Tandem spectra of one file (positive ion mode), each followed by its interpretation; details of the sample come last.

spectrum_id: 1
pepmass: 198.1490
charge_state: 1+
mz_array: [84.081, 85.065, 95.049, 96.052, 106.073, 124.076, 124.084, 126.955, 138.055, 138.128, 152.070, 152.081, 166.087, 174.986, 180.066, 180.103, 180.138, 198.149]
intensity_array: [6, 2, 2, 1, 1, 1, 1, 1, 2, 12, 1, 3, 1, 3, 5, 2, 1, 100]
ann: ["C5H10N+", "C5H9O+", "C6H7O+", null, null, "C7H10NO+", null, null, null, "C9H16N+", null, null, null, null, null, null, "C11H18NO+", "C11H20NO2+ (precursor)"]
Interpretation: Ion formula C11H20NO2+; adduct and structure open. A better scan would help confirm this. (p = 0.92). tR 139 s.

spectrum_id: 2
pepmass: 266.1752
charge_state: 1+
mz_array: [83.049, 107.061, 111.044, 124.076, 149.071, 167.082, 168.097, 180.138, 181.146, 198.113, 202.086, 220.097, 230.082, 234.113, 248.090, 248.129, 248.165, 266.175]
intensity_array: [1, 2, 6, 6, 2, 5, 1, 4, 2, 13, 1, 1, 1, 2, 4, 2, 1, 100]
ann: ["C5H7O+", null, "C6H7O2+", "C7H10NO+", null, null, null, "C11H18NO+", null, "C10H16NO3+", null, null, null, null, null, null, "C15H22NO2+", "C15H24NO3+ (precursor)"]
Interpretation: Tentative composition C15H24NO3+. (p = 0.65). tR 142 s.

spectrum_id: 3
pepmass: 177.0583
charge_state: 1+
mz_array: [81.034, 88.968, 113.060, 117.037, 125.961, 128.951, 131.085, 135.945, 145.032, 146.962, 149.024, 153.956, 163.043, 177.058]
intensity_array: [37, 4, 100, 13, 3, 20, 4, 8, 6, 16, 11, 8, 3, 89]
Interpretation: Mass differences fit C2H4O2 to 117.037. Fragments with one fitting formula: 113.060 C6H9O2+. Formula candidates: C7H13O3S+ (47% of fragment height). tR 142 s.

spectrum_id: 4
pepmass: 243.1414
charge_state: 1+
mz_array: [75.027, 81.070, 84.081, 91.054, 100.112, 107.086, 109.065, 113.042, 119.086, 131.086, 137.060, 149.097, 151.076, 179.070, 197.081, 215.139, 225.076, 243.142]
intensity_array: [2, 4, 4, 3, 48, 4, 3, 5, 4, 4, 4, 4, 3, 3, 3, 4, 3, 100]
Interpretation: Fragments with one fitting formula: 109.065 C7H9O+, 107.086 C8H11+, 84.081 C5H10N+, 81.070 C6H9+. tR 145 s.

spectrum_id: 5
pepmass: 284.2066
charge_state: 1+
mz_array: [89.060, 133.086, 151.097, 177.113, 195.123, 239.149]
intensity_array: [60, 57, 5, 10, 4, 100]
ann: ["C4H9O2+", "C6H13O3+", "C6H15O4+", null, null, "C10H23O6+"]
Interpretation: [M+NH4]+ of C12H26O6; best candidate, uncertain: 3,6,9,12,15-Pentaoxaheptadecan-1-ol, CCOCCOCCOCCOCCOCCO. Likely class: Organooxygen compounds. (p = 0.55). tR 146 s.
Candidates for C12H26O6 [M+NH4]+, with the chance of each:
- 3,6,9,12,15-Pentaoxaheptadecan-1-ol, CCOCCOCCOCCOCCOCCO 55%
- none of these 45%

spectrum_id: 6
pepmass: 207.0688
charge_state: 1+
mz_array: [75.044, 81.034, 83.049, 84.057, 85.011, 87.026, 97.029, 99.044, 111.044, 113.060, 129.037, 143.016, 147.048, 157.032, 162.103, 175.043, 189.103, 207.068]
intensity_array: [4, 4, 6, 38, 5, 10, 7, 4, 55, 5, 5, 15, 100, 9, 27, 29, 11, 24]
ann: [null, "C5H5O+", "C5H7O+", null, "C4H5S+", "C4H7S+", "C5H5O2+", null, "C6H7O2+", "C6H9O2+", "C6H9OS+", "C6H7O2S+", "C6H11O2S+", "C7H9O2S+", null, "C7H11O3S+", null, "C8H15O4S+ (precursor)"]
Interpretation: Ion C8H15O4S+, likely [M+H]+ of C8H14O4S; structure open. (p = 0.88). tR 146 s.

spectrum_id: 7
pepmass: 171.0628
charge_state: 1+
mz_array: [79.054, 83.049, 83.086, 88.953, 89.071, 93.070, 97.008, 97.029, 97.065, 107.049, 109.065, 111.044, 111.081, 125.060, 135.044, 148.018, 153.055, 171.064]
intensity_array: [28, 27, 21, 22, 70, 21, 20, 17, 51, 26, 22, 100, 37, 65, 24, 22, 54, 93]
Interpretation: Ion C6H12NaO4+, likely [M+Na]+ of C6H12O4; structure open. tR 148 s.

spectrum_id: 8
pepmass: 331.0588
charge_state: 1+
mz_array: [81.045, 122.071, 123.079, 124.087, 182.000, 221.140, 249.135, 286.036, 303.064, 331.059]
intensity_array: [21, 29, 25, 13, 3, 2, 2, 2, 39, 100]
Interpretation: Mass differences fit CO to 303.064. Fragments with one fitting formula: 124.087 C6H10N3+, 122.071 C6H8N3+, 81.045 C4H5N2+. tR 149 s.

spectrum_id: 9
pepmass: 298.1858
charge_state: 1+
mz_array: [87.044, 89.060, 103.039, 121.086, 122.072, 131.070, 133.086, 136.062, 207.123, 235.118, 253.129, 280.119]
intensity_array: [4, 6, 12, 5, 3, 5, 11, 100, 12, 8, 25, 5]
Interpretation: Ion formula C12H28NO7+; adduct and structure open. A better scan would help confirm this. Some main peaks are unassigned, so the spectrum may be mixed. tR 150 s.

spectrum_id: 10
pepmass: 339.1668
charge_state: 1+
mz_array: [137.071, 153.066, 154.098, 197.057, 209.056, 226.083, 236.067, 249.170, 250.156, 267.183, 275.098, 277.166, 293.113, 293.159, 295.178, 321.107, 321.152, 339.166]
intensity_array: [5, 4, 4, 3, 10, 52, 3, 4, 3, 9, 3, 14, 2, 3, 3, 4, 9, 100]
ann: ["C7H9N2O+", "C7H9N2O2+", "C7H12N3O+", "C8H9N2O4+", "C9H9N2O4+", "C9H12N3O4+", "C10H10N3O4+", null, "C13H20N3O2+", "C13H23N4O2+", null, "C14H21N4O2+", "C14H17N2O5+", null, "C14H23N4O3+", null, null, "C15H23N4O5+ (precursor)"]
Interpretation: Tentative composition C15H23N4O5+. (p = 0.81). tR 150 s.

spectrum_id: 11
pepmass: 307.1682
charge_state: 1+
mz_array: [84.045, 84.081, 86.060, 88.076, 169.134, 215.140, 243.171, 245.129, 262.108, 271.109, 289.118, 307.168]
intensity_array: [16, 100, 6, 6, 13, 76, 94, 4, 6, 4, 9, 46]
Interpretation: Fragments with one fitting formula: 169.134 C9H17N2O+, 88.076 C4H10NO+, 86.060 C4H8NO+, 84.081 C5H10N+, 84.045 C4H6NO+. Often a marker: 84.081 (lysine or pipecolate immonium), 84.045 (glutamate or glutamine fragment); isomers are possible. Formula candidates: C13H27N2O4S+ (70% of fragment height). tR 150 s.

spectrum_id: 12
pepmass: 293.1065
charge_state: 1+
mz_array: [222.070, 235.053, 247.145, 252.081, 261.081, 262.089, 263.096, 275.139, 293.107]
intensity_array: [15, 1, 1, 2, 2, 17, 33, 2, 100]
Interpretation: Mass differences fit CH2O to 263.096. Formula candidates: C13H17N4O2S+ (87% of fragment height). The first would be C13H16N4O2S as [M+H]+. If C13H17N4O2S+: assigned ions: 263.096 C12H15N4OS+, 261.081 C12H13N4OS+, 252.081 C11H14N3O2S+, 222.070 C10H12N3OS+. tR 153 s.

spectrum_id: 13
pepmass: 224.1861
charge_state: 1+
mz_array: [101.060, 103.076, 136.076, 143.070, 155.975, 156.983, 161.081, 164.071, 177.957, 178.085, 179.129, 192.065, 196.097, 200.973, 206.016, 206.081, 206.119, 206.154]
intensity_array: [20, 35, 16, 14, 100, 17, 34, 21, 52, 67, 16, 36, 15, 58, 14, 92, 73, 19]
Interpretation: Tentative composition C10H26NO4+. This spectrum alone may not be enough to confirm it. tR 154 s.

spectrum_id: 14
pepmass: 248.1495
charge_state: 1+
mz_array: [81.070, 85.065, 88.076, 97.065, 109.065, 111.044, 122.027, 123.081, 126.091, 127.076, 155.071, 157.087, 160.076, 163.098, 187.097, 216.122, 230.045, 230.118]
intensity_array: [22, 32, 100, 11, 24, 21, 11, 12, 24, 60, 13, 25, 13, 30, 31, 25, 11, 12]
ann: ["C6H9+", "C5H9O+", "C4H10NO+", "C6H9O+", "C7H9O+", "C6H7O2+", null, "C8H11O+", "C7H12NO+", "C7H11O2+", "C8H11O3+", "C8H13O3+", "C10H10NO+", null, "C9H15O4+", null, null, null]
Interpretation: Ion C11H22NO5+, likely [M+H]+ of C11H21NO5; structure open. (p = 0.75). tR 157 s.
Candidates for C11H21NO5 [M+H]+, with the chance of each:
- O=C(O)CCCCCC(=O)OCCNCCO (in silico) 19%
- 7-[bis(2-hydroxyethyl)amino]-7-oxoheptanoic acid, O=C(O)CCCCCC(=O)N(CCO)CCO 7%
- none of these 74%

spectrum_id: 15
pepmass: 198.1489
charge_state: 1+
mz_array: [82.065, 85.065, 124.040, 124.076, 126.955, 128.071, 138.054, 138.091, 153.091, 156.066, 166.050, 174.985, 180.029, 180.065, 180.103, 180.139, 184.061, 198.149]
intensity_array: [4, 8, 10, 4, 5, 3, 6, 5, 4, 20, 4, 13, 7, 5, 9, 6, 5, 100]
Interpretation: Ion formula C11H20NO2+; adduct and structure open. Possibly formed in the source. tR 160 s.

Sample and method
Source: Pseudo-nitzschia multiseries
MS platform: Q-Exactive
Extract: unfiltered
Material: culture dissolved organic matter
Data set: Pseudonitzschia Metabolomes
Accession: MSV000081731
